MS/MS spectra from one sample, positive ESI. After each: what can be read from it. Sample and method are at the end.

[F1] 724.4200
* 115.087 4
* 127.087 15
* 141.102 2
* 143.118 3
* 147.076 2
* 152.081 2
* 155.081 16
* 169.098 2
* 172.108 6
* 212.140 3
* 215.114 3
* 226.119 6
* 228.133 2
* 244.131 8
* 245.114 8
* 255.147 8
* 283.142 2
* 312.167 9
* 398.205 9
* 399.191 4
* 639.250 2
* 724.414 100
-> Low-mass fragments fit 172.108 C7H14N3O2+, 152.081 C7H10N3O+, 143.118 C7H15N2O+, 141.102 C7H13N2O+, 115.087 C5H11N2O+. Retention time: 55 s.

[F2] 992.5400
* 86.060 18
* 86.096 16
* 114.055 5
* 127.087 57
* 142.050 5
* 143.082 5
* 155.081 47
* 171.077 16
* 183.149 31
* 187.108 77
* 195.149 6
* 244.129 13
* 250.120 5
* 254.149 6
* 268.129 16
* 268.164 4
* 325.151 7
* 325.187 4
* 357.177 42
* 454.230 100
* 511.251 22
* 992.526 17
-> Low-mass fragments fit 143.082 C6H11N2O2+, 114.055 C5H8NO2+, 86.096 C5H12N+, 86.060 C4H8NO+. Often a marker: 86.096 (leucine or isoleucine immonium); isomers are possible. Retention time: 135 s.

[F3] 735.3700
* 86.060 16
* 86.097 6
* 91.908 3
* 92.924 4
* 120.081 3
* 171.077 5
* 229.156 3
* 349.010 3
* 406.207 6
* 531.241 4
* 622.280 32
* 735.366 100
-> Low-mass fragments fit 120.081 C8H10N+, 86.097 C5H12N+, 86.060 C4H8NO+. Often a marker: 86.097 (leucine or isoleucine immonium); isomers are possible. Retention time: 141 s.

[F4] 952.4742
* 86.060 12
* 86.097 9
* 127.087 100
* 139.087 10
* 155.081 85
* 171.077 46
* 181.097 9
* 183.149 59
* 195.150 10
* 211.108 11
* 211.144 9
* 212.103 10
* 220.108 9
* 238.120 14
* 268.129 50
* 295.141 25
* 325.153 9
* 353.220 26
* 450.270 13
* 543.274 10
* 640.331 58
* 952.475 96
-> Low-mass fragments fit 139.087 C7H11N2O+, 86.097 C5H12N+, 86.060 C4H8NO+. Retention time: 114 s.

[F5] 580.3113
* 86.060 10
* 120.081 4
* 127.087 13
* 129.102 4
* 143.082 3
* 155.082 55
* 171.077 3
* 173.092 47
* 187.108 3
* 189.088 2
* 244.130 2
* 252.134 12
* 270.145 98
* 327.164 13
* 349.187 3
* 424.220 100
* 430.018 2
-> Low-mass fragments fit 173.092 C7H13N2O3+, 86.060 C4H8NO+. Retention time: 108 s.

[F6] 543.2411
* 86.060 14 C4H8NO+
* 127.087 28
* 141.066 3
* 143.082 8 C6H11N2O2+
* 155.082 31
* 159.077 4
* 171.077 20
* 173.092 2
* 187.074 3
* 187.108 100 C8H15N2O3+
* 199.107 2
* 215.140 4 C10H19N2O3+
* 227.103 3
* 244.129 16 C10H18N3O4+
* 245.112 3
* 268.129 4 C12H18N3O4+
* 272.160 18 C12H22N3O4+
* 286.140 2
* 357.177 84 C15H25N4O6+
* 543.241 10 C22H35N6O10+ precursor
-> Ion C22H35N6O10+, likely [M+H]+ of C22H34N6O10; structure open. A better scan would help confirm this. Retention time: 31 s.
Structure candidates for C22H34N6O10 [M+H]+, most likely first: 11% CC(NC(=O)CNC(=O)C(CCC(=O)O)NC(=O)C1CCCN1C(=O)CNC(=O)C1CC(O)CN1)C(=O)O (in silico) | 89% not listed

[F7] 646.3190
* 86.060 5 C4H8NO+
* 86.097 1
* 143.082 2 C6H11N2O2+
* 155.081 1
* 171.077 4
* 189.087 2 C7H13N2O4+
* 199.071 2
* 217.083 1
* 256.093 2 C10H14N3O5+
* 274.103 1
* 302.171 13
* 308.121 1
* 345.142 1
* 405.174 3
* 432.222 7
* 462.194 1
* 476.212 2
* 478.227 9
* 533.232 1 C22H34N6NaO8+
* 556.286 1
* 575.281 26
* 646.318 100 C28H45N7NaO9+ precursor
-> Best ion formula, uncertain: C28H45N7NaO9+. This ion alone may not settle the call. Retention time: 107 s.

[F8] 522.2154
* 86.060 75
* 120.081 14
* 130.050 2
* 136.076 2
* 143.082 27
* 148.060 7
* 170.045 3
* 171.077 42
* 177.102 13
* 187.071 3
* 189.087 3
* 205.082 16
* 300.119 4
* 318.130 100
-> Low-mass fragments fit 148.060 C5H10NO4+, 143.082 C6H11N2O2+, 120.081 C8H10N+, 86.060 C4H8NO+. Retention time: 101 s.

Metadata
Sample origin: Bacillus
Acquired on: Q Exactive
Preparation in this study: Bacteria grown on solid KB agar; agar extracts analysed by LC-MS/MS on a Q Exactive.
Time: 48 h
Title: Pseud Bac interaction
